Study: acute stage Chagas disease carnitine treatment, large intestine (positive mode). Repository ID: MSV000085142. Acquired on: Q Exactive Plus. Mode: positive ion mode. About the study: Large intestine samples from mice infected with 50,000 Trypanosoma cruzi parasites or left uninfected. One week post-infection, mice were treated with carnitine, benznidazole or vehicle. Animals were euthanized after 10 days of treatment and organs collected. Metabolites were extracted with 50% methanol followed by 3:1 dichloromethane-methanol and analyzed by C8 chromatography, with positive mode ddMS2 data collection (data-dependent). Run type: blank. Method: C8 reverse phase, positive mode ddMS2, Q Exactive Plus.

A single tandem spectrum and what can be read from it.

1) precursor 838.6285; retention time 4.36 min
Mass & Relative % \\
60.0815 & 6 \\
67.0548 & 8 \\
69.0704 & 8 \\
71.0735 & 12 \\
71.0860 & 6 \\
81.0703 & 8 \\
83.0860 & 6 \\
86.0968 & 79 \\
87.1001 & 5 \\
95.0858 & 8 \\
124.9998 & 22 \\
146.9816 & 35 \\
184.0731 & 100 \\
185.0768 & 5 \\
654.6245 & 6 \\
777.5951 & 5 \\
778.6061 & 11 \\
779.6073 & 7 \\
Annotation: Ion formula probably C46H90NNaO8P+. This ion alone may not settle the call. Estimated probability 0.67.
Annotated peaks: 60.0815 = C3H10N+; 67.0548 = C5H7+; 69.0704 = C5H9+; 71.0860 = C5H11+; 81.0703 = C6H9+; 83.0860 = C6H11+; 86.0968 = C5H12N+; 95.0858 = C7H11+; 146.9816 = C2H5NaO4P+
